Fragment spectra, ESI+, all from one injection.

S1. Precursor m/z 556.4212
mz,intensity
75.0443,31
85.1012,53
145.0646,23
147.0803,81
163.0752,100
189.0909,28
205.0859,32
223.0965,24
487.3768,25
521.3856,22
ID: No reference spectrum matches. Tentative formulas, best first: C31H58NO7+ (100% of fragment height). Assuming C31H58NO7+: peaks explained: 521.3856 C31H53O6+, 223.0965 C12H15O4+, 205.0859 C12H13O3+, 189.0909 C12H13O2+, 163.0752 C10H11O2+, 147.0803 C10H11O+, 145.0646 C10H9O+, 85.1012 C6H13+, 75.0443 C3H7O2+. Precursor loses H2O + NH3 to 521.3856. RT = 8.4 min

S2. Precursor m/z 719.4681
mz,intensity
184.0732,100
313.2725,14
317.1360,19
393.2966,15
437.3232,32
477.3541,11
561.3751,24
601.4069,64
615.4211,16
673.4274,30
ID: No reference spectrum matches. Formula: undetermined. Precursor loses C2H6O to 673.4274. RT = 8.5 min

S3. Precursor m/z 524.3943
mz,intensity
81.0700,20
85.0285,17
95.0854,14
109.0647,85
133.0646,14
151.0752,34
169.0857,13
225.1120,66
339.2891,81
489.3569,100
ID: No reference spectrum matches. Tentative formulas, best first: C30H54NO6+ (100% of fragment height). Assuming C30H54NO6+: fragments: 489.3569 C30H49O5+, 339.2891 C21H39O3+, 225.1120 C12H17O4+, 169.0857 C9H13O3+, 151.0752 C9H11O2+, 133.0646 C9H9O+, 109.0647 C7H9O+, 95.0854 C7H11+, 85.0285 C4H5O2+, 81.0700 C6H9+. Precursor loses H2O + NH3 to 489.3569. RT = 8.3 min

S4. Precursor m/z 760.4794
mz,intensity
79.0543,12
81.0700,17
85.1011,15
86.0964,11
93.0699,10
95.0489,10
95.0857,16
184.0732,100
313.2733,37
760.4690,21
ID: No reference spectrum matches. Formula: undetermined. Fragments with one fitting formula: 95.0857 C7H11+, 93.0699 C7H9+, 86.0964 C5H12N+, 85.1011 C6H13+, 81.0700 C6H9+, 79.0543 C6H7+. RT = 8.0 min

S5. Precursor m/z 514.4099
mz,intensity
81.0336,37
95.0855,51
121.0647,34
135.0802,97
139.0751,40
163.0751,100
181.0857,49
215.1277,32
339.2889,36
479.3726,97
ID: Best ion formula, uncertain: C29H56NO6+. Estimated probability 0.61. RT = 8.6 min.
Peak formulas, by exact mass: 81.0336 C5H5O+; 95.0855 C7H11+; 121.0647 C8H9O+; 135.0802 C9H11O+; 139.0751 C8H11O2+; 163.0751 C10H11O2+; 181.0857 C10H13O3+; 215.1277 C11H19O4+; 339.2889 C21H39O3+; 479.3726 C29H51O5+ (loss of H2O + NH3)

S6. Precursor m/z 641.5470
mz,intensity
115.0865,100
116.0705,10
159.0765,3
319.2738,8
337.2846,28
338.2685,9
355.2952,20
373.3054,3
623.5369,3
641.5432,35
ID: Best ion formula, uncertain: C37H73N2O6+. Estimated probability 0.80. RT = 8.4 min.
Peak formulas, by exact mass: 115.0865 C5H11N2O+; 116.0705 C5H10NO2+; 319.2738 C20H35N2O+; 337.2846 C20H37N2O2+; 338.2685 C20H36NO3+; 355.2952 C20H39N2O3+; 641.5432 C37H73N2O6+ (precursor)

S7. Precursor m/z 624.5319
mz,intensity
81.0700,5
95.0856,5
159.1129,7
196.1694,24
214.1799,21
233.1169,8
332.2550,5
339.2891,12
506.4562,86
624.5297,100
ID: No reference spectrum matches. Tentative formulas, best first: C36H70N3O5+ (97% of fragment height). Fragments with one fitting formula: 95.0856 C7H11+, 81.0700 C6H9+. RT = 8.2 min

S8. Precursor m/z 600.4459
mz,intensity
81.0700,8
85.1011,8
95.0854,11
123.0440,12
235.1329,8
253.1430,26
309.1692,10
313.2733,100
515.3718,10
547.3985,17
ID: Best ion formula, uncertain: C33H62NO8+. RT = 8.3 min.
Peak formulas, by exact mass: 81.0700 C6H9+; 85.1011 C6H13+; 95.0854 C7H11+; 123.0440 C7H7O2+; 235.1329 C14H19O3+; 253.1430 C14H21O4+; 309.1692 C17H25O5+; 313.2733 C19H37O3+; 515.3718 C32H51O5+ (loss of CH11NO3); 547.3985 C33H55O6+ (loss of 2 H2O + NH3)

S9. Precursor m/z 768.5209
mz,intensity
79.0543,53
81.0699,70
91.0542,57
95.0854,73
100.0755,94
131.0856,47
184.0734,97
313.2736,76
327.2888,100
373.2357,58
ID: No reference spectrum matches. Formula: undetermined. Fragments with one fitting formula: 131.0856 C10H11+, 95.0854 C7H11+, 91.0542 C7H7+, 81.0699 C6H9+, 79.0543 C6H7+. RT = 8.5 min

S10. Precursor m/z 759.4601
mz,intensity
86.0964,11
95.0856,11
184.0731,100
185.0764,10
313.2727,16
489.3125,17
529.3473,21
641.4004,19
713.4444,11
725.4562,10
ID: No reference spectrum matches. Formula: undetermined. Fragments with one fitting formula: 95.0856 C7H11+, 86.0964 C5H12N+. RT = 8.6 min

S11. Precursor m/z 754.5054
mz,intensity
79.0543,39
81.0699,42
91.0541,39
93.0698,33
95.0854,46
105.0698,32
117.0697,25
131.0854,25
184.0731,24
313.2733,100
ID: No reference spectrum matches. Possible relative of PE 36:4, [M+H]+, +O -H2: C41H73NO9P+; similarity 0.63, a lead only. Formula: undetermined. Fragments with one fitting formula: 131.0854 C10H11+, 117.0697 C9H9+, 105.0698 C8H9+, 95.0854 C7H11+, 93.0698 C7H9+, 91.0541 C7H7+, 81.0699 C6H9+, 79.0543 C6H7+. RT = 8.4 min

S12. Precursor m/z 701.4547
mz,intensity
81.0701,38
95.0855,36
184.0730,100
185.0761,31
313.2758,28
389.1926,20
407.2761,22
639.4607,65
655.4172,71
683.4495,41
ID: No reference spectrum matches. Formula: undetermined. Fragments with one fitting formula: 95.0855 C7H11+, 81.0701 C6H9+. RT = 8.6 min

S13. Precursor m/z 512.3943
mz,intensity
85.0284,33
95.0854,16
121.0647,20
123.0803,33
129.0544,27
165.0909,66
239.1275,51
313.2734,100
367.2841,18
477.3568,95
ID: Best ion formula, uncertain: C29H54NO6+. Estimated probability 0.83. RT = 8.5 min.
Peak formulas, by exact mass: 85.0284 C4H5O2+; 95.0854 C7H11+; 121.0647 C8H9O+; 123.0803 C8H11O+; 129.0544 C6H9O3+; 165.0909 C10H13O2+; 239.1275 C13H19O4+; 313.2734 C19H37O3+; 367.2841 C22H39O4+; 477.3568 C29H49O5+ (loss of H2O + NH3)

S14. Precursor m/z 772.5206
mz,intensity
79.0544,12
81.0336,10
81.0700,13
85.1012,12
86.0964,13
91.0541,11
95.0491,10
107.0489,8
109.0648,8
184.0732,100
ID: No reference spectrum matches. Formula: undetermined. Fragments with one fitting formula: 91.0541 C7H7+, 86.0964 C5H12N+, 85.1012 C6H13+, 81.0700 C6H9+, 79.0544 C6H7+. RT = 8.5 min

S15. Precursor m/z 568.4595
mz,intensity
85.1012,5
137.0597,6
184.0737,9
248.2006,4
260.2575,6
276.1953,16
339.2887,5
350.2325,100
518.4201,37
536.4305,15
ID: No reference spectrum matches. Tentative formulas, best first: C33H62NO6+ (82% of fragment height). RT = 7.9 min

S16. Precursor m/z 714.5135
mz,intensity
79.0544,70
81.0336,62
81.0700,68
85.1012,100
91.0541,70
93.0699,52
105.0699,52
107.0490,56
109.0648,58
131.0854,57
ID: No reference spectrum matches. Tentative formulas, best first: C39H72NO10+ (100% of fragment height). Fragments with one fitting formula: 131.0854 C10H11+, 105.0699 C8H9+, 93.0699 C7H9+, 91.0541 C7H7+, 85.1012 C6H13+, 81.0700 C6H9+, 79.0544 C6H7+. RT = 8.4 min

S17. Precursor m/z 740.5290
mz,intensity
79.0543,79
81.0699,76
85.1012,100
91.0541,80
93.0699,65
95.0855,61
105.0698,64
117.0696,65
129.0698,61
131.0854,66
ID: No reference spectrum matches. Tentative formulas, best first: C41H74NO10+ (100% of fragment height). Fragments with one fitting formula: 131.0854 C10H11+, 129.0698 C10H9+, 117.0696 C9H9+, 105.0698 C8H9+, 95.0855 C7H11+, 93.0699 C7H9+, 91.0541 C7H7+, 85.1012 C6H13+, 81.0699 C6H9+, 79.0543 C6H7+. RT = 8.6 min

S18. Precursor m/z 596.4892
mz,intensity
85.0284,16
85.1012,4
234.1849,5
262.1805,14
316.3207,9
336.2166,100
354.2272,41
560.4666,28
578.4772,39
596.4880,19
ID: Best ion formula, uncertain: C35H66NO6+. Estimated probability 0.73. RT = 8.5 min.
Peak formulas, by exact mass: 85.0284 C4H5O2+; 85.1012 C6H13+; 234.1849 C15H24NO+; 262.1805 C16H24NO2+; 316.3207 C19H42NO2+; 354.2272 C19H32NO5+; 560.4666 C35H62NO4+ (loss of 2 H2O); 578.4772 C35H64NO5+ (loss of H2O); 596.4880 C35H66NO6+ (precursor)

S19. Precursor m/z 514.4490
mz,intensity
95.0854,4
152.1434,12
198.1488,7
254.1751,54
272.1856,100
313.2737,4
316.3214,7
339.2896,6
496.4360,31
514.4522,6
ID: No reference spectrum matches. Tentative formulas, best first: C30H60NO5+ (100% of fragment height). Top candidate: [M+H]+ of C30H59NO5. Assuming C30H60NO5+: peaks explained: 496.4360 C30H58NO4+, 339.2896 C21H39O3+, 316.3214 C19H42NO2+, 313.2737 C19H37O3+, 272.1856 C14H26NO4+, 254.1751 C14H24NO3+, 198.1488 C11H20NO2+, 152.1434 C10H18N+, 95.0854 C7H11+. RT = 8.0 min

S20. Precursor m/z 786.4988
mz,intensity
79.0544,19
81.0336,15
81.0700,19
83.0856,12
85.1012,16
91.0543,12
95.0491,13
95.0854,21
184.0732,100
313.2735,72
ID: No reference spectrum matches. Formula: undetermined. Fragments with one fitting formula: 95.0854 C7H11+, 91.0543 C7H7+, 85.1012 C6H13+, 83.0856 C6H11+, 81.0700 C6H9+, 79.0544 C6H7+. RT = 8.1 min

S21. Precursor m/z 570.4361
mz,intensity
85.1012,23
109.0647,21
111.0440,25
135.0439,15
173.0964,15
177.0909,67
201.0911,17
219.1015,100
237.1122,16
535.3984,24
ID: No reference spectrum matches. Tentative formulas, best first: C32H60NO7+ (100% of fragment height). Assuming C32H60NO7+: main product ions: 535.3984 C32H55O6+, 237.1122 C13H17O4+, 219.1015 C13H15O3+, 201.0911 C13H13O2+, 177.0909 C11H13O2+, 173.0964 C12H13O+, 135.0439 C8H7O2+, 111.0440 C6H7O2+, 109.0647 C7H9O+, 85.1012 C6H13+. Precursor loses H2O + NH3 to 535.3984. RT = 8.5 min

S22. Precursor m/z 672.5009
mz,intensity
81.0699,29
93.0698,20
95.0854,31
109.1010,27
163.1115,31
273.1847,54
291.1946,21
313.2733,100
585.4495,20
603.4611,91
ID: Ion C37H70NO9+, likely [M+NH4]+ of C37H66O9; structure open. Estimated probability 0.71. RT = 8.4 min.
Peak formulas, by exact mass: 81.0699 C6H9+; 93.0698 C7H9+; 95.0854 C7H11+; 109.1010 C8H13+; 163.1115 C11H15O+; 273.1847 C18H25O2+; 291.1946 C18H27O3+; 313.2733 C19H37O3+

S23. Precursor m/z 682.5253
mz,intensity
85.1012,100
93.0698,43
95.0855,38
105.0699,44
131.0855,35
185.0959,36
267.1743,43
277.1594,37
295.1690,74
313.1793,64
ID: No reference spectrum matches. Tentative formulas, best first: C39H72NO8+ (100% of fragment height). Assuming C39H72NO8+: fragments: 313.1793 C20H25O3+, 295.1690 C20H23O2+, 277.1594 C20H21O+, 267.1743 C19H23O+, 185.0959 C13H13O+, 131.0855 C10H11+, 105.0699 C8H9+, 95.0855 C7H11+, 93.0698 C7H9+, 85.1012 C6H13+. RT = 8.6 min

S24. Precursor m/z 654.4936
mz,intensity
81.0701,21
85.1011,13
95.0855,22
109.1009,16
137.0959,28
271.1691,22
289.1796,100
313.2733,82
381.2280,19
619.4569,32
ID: Best ion formula, uncertain: C37H68NO8+. RT = 8.7 min.
Peak formulas, by exact mass: 81.0701 C6H9+; 85.1011 C6H13+; 95.0855 C7H11+; 109.1009 C8H13+; 137.0959 C9H13O+; 271.1691 C18H23O2+; 289.1796 C18H25O3+; 313.2733 C19H37O3+; 381.2280 C21H33O6+; 619.4569 C37H63O7+ (loss of H2O + NH3)

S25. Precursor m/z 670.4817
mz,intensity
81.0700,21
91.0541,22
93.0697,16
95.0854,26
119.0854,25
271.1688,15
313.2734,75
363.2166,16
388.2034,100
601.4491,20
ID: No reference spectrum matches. Tentative formulas, best first: C44H64NO4+ (100% of fragment height). Fragments with one fitting formula: 119.0854 C9H11+, 95.0854 C7H11+, 93.0697 C7H9+, 91.0541 C7H7+, 81.0700 C6H9+. RT = 8.1 min

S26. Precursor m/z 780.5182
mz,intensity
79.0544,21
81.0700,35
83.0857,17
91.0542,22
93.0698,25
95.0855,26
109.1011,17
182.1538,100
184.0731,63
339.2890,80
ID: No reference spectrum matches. Formula: undetermined. Fragments with one fitting formula: 109.1011 C8H13+, 95.0855 C7H11+, 93.0698 C7H9+, 91.0542 C7H7+, 83.0857 C6H11+, 81.0700 C6H9+, 79.0544 C6H7+. RT = 8.4 min

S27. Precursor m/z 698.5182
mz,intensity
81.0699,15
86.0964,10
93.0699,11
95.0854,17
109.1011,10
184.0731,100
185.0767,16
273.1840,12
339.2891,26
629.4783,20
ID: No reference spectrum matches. Formula: undetermined. Fragments with one fitting formula: 109.1011 C8H13+, 95.0854 C7H11+, 93.0699 C7H9+, 86.0964 C5H12N+, 81.0699 C6H9+. RT = 8.3 min

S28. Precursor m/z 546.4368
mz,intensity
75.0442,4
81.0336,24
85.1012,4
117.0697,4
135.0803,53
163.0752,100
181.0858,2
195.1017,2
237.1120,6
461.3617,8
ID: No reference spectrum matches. Tentative formulas, best first: C30H60NO7+ (100% of fragment height). Assuming C30H60NO7+: assigned ions: 461.3617 C29H49O4+, 237.1120 C13H17O4+, 163.0752 C10H11O2+, 135.0803 C9H11O+, 85.1012 C6H13+, 81.0336 C5H5O+, 75.0442 C3H7O2+. RT = 8.4 min

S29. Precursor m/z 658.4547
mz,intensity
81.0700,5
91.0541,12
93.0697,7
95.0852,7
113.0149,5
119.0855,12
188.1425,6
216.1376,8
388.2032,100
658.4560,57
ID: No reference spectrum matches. Formula: undetermined. Fragments with one fitting formula: 119.0855 C9H11+, 95.0852 C7H11+, 93.0697 C7H9+, 91.0541 C7H7+, 81.0700 C6H9+. RT = 8.3 min

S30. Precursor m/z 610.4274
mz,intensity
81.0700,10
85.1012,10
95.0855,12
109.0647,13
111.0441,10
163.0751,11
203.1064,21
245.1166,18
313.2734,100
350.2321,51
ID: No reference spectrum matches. Tentative formulas, best first: C34H60NO8+ (96% of fragment height). Fragments with one fitting formula: 95.0855 C7H11+, 85.1012 C6H13+, 81.0700 C6H9+. RT = 8.2 min

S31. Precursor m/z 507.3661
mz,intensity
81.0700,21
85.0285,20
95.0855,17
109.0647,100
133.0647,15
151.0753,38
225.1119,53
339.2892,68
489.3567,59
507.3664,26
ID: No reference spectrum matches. Tentative formulas, best first: C30H51O6+ (100% of fragment height); C28H52NaO6+ (100% of fragment height). Assuming C30H51O6+: fragment formulas: 489.3567 C30H49O5+, 339.2892 C21H39O3+, 225.1119 C12H17O4+, 151.0753 C9H11O2+, 133.0647 C9H9O+, 109.0647 C7H9O+, 95.0855 C7H11+, 85.0285 C4H5O2+, 81.0700 C6H9+. Precursor loses H2O to 489.3567. RT = 8.3 min

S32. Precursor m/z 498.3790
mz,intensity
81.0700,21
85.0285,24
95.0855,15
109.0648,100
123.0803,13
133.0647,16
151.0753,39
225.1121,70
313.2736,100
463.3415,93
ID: Best ion formula, uncertain: C28H52NO6+. RT = 8.2 min.
Peak formulas, by exact mass: 81.0700 C6H9+; 85.0285 C4H5O2+; 95.0855 C7H11+; 109.0648 C7H9O+; 123.0803 C8H11O+; 133.0647 C9H9O+; 151.0753 C9H11O2+; 225.1121 C12H17O4+; 313.2736 C19H37O3+; 463.3415 C28H47O5+ (loss of H2O + NH3)

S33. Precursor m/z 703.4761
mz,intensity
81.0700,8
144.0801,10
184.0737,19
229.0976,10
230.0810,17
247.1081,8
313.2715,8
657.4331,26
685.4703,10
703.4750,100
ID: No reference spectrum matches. Formula: undetermined. Precursor loses C2H6O to 657.4331. Fragments with one fitting formula: 144.0801 C10H10N+, 81.0700 C6H9+. RT = 8.4 min

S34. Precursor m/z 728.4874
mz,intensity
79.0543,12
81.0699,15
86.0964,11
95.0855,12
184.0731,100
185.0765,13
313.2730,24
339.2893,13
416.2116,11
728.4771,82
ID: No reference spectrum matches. Tentative formulas, best first: C46H66NO6+ (90% of fragment height). Fragments with one fitting formula: 95.0855 C7H11+, 86.0964 C5H12N+, 81.0699 C6H9+, 79.0543 C6H7+. RT = 8.3 min

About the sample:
Sample origin: Tunicata
Mass spectrometer: 6545 Q-TOF LC/MS
Preparation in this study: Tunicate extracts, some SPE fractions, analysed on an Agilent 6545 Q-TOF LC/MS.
Method: Agilent 6545 Q-TOF LC/MS
Material: tunicate
Data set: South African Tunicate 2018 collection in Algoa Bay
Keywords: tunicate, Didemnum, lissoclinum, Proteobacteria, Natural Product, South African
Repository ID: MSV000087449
